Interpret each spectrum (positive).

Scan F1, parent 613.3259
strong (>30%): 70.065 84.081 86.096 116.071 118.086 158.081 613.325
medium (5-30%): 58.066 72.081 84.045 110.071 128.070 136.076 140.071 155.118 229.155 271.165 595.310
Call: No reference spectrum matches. No formula scored well. Low-mass fragments fit 118.086 C5H12NO2+, 86.096 C5H12N+, 70.065 C4H8N+. Possible markers: 86.096 (leucine or isoleucine immonium), 70.065 (proline immonium). Eluted at 2.0 min.

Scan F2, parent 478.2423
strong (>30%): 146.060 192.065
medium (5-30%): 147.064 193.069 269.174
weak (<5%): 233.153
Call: Main product ions: 192.065 C10H10NO3+, 146.060 C9H8NO+. Best ion formula, uncertain: C25H36NO8+. Eluted at 2.0 min.

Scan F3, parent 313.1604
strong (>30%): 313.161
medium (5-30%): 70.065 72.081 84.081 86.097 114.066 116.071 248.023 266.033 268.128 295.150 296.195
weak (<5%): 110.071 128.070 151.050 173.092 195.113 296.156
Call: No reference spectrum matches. No formula scored well. Mass differences fit H2O to 295.150. Low-mass fragments fit 116.071 C5H10NO2+, 84.081 C5H10N+, 70.065 C4H8N+. Possible markers: 84.081 (lysine or pipecolate immonium), 70.065 (proline immonium). Eluted at 2.0 min.

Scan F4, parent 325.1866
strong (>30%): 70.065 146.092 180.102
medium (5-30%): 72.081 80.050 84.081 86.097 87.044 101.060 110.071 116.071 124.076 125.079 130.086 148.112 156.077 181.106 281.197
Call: Best ion formula, uncertain: C15H25N4O4+. Another ion of the same compound would help confirm this. Eluted at 2.1 min.

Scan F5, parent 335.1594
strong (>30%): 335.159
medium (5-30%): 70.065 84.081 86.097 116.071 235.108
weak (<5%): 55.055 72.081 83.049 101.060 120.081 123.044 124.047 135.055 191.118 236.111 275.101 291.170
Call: C17H23N2O5+; most likely C17H22N2O5 as [M+H]+. No structure assigned. This scan alone may not settle the call. Eluted at 1.9 min.

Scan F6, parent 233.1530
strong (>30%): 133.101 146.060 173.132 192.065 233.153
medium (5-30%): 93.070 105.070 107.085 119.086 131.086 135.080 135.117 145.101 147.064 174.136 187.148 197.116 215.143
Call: Main product ions: 215.143 C15H19O+, 173.132 C13H17+. Ion formula C15H21O2+; adduct and structure open. Eluted at 1.9 min.

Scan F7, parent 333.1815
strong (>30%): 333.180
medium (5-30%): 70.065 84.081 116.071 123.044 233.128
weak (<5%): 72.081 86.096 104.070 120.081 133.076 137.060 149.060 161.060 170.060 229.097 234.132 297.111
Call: C18H25N2O4+; most likely C18H24N2O4 as [M+H]+. No structure assigned. This scan alone may not settle the call. Eluted at 2.1 min.

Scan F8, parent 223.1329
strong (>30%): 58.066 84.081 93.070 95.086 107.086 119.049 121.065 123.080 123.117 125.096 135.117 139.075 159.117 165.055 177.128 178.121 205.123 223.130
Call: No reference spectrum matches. No formula scored well. Mass differences fit H2O to 205.123, CH2O2 to 177.128, CH2O2 + H2O to 159.117. Low-mass fragments fit 95.086 C7H11+, 93.070 C7H9+, 58.066 C3H8N+. Eluted at 2.0 min.

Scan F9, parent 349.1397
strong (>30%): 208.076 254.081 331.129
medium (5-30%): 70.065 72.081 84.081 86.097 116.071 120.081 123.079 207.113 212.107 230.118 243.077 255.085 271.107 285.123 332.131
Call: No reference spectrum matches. Ranked ion formulas (unconfirmed): C17H21N2O6+ 0.86. If right, neutral C17H20N2O6, [M+H]+. Assuming C17H21N2O6+: fragments: 331.129 C17H19N2O5+, 254.081 C15H12NO3+, 208.076 C14H10NO+. Mass differences fit H2O to 331.129, CH2O2 + H2O to 285.123. Eluted at 2.0 min.

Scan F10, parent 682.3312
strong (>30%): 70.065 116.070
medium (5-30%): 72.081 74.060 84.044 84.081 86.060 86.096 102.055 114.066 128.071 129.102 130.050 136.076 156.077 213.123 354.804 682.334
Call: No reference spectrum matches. No formula scored well. Low-mass fragments fit 116.070 C5H10NO2+, 72.081 C4H10N+, 70.065 C4H8N+. Possible markers: 70.065 (proline immonium). Eluted at 2.0 min.

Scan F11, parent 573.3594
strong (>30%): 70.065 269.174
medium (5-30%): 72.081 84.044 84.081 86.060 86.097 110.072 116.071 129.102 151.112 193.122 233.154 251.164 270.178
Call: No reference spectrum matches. No formula scored well. Low-mass fragments fit 116.071 C5H10NO2+, 84.081 C5H10N+, 70.065 C4H8N+. Possible markers: 84.081 (lysine or pipecolate immonium), 70.065 (proline immonium). Eluted at 2.0 min.

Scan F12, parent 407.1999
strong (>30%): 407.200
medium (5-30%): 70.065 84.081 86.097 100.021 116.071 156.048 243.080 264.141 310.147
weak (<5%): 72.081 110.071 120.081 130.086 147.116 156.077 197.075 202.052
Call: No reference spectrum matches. Ranked ion formulas (unconfirmed): C21H31N2O4S+ 0.25. Low-mass fragments fit 86.097 C5H12N+, 84.081 C5H10N+, 70.065 C4H8N+. Possible markers: 86.097 (leucine or isoleucine immonium), 84.081 (lysine or pipecolate immonium), 70.065 (proline immonium). Eluted at 2.0 min.

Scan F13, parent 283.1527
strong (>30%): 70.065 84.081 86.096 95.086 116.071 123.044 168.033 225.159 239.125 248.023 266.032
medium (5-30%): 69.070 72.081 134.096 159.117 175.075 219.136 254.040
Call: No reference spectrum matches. No formula scored well. Mass differences fit CH2O2 + H2O to 219.136. Low-mass fragments fit 86.096 C5H12N+, 84.081 C5H10N+, 70.065 C4H8N+. Possible markers: 86.096 (leucine or isoleucine immonium), 84.081 (lysine or pipecolate immonium), 70.065 (proline immonium). Eluted at 2.0 min.

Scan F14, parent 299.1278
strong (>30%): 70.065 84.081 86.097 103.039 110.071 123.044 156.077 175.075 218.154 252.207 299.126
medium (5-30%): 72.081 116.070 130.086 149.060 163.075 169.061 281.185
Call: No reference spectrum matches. No formula scored well. Low-mass fragments fit 86.097 C5H12N+, 84.081 C5H10N+, 70.065 C4H8N+. Possible markers: 86.097 (leucine or isoleucine immonium), 84.081 (lysine or pipecolate immonium), 70.065 (proline immonium). Eluted at 2.1 min.

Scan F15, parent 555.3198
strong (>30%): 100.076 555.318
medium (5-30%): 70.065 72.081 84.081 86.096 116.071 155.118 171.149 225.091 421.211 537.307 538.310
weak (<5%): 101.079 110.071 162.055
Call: C30H43N4O6+; most likely C30H42N4O6 as [M+H]+. No structure assigned. This scan alone may not settle the call. Eluted at 2.0 min.

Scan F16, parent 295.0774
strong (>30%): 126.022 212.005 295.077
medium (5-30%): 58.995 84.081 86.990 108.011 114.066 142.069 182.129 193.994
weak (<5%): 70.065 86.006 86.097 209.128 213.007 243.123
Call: Assigned ions: 212.005 C5H10NO4S2+, 126.022 C2H8NO3S+, 108.011 C2H6NO2S+. C10H19N2O4S2+; most likely C10H18N2O4S2 as [M+H]+. No structure assigned. Likely class: Carboxylic acids and derivatives. Eluted at 2.0 min.
Possible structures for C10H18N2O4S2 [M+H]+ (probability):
  CCC(C)C1=NC(C(=O)NCCS(=O)(=O)O)CS1: 0.48
  something else: 0.52

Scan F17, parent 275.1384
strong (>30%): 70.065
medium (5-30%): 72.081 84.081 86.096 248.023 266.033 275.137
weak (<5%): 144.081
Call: C15H19N2O3+; most likely C15H18N2O3 as [M+H]+. No structure assigned. This scan alone may not settle the call. Eluted at 1.9 min.

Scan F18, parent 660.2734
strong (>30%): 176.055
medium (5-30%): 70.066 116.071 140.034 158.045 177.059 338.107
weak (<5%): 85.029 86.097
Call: Fragment formulas: 176.055 C6H10NO5+, 158.045 C6H8NO4+, 140.034 C6H6NO3+. Best ion formula, uncertain: C26H46NO18+. Eluted at 2.0 min.

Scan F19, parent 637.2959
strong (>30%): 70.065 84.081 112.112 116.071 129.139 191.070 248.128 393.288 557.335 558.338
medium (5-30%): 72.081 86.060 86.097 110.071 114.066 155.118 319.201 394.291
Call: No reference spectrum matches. No formula scored well. Low-mass fragments fit 129.139 C7H17N2+, 112.112 C7H14N+, 70.065 C4H8N+. Possible markers: 70.065 (proline immonium). Eluted at 2.0 min.

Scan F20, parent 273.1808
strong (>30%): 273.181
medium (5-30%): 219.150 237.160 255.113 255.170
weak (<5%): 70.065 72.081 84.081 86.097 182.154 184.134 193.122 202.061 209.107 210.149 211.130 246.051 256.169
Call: Peaks explained: 255.170 C13H23N2O3+, 237.160 C13H21N2O2+, 219.150 C13H19N2O+. C13H25N2O4+; most likely C13H24N2O4 as [M+H]+. No structure assigned. Eluted at 2.0 min.

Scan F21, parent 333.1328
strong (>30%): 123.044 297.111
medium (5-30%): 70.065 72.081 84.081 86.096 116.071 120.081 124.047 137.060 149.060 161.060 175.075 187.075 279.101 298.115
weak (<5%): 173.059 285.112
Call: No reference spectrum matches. Ranked ion formulas (unconfirmed): C10H27N2O6P2+ 0.11. Mass differences fit 2 H2O to 297.111, C6H10O4 to 187.075. Low-mass fragments fit 116.071 C5H10NO2+, 86.096 C5H12N+, 84.081 C5H10N+. Eluted at 2.0 min.

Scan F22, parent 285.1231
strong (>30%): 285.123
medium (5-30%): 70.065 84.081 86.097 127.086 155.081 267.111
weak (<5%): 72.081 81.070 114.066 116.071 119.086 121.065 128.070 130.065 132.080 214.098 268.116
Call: Ion formula C16H17N2O3+; adduct and structure open. This scan alone may not settle the call. Eluted at 1.9 min.

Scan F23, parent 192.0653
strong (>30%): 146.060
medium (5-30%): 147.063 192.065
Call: Tentatively 5-hydroxyindole-3-acetic acid, O=C(O)Cc1c[nH]c2ccc(O)cc12 (C10H9NO3, [M+H]+). Eluted at 1.9 min.
Possible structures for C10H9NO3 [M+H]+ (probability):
  5-hydroxyindole-3-acetic acid, O=C(O)Cc1c[nH]c2ccc(O)cc12: 0.52
  (2-oxo-2,3-dihydro-1H-indol-3-yl)acetic acid, O=C(O)CC1C(O)=Nc2ccccc21: 0.04
  something else: 0.44

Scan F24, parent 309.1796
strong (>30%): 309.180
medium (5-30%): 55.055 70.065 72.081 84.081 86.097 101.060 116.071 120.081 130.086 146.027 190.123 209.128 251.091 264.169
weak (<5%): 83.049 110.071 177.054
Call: C16H25N2O4+; most likely C16H24N2O4 as [M+H]+. No structure assigned. This scan alone may not settle the call. Eluted at 1.9 min.

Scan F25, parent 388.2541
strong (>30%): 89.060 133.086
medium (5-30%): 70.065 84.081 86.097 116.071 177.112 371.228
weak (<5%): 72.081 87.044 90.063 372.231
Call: Fragments: 371.228 C16H35O9+, 177.112 C8H17O4+, 89.060 C4H9O2+, 87.044 C4H7O2+. [M+NH4]+ of C16H34O9, probably Octaethylene glycol, OCCOCCOCCOCCOCCOCCOCCOCCO. Eluted at 2.0 min.
Possible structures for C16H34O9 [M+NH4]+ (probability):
  Octaethylene glycol, OCCOCCOCCOCCOCCOCCOCCOCCO: 0.89
  something else: 0.11

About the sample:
Organism or sample type: Mus musculus
Instrument: Q Exactive
Preparation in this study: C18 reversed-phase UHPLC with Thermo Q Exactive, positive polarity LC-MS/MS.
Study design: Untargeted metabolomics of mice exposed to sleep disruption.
This injection: strain: C57BL/6N; treatment: sleep disruption (group not specified); method: C18 reversed-phase UHPLC, positive mode, Q Exactive
Data set: ONR MouseStudy
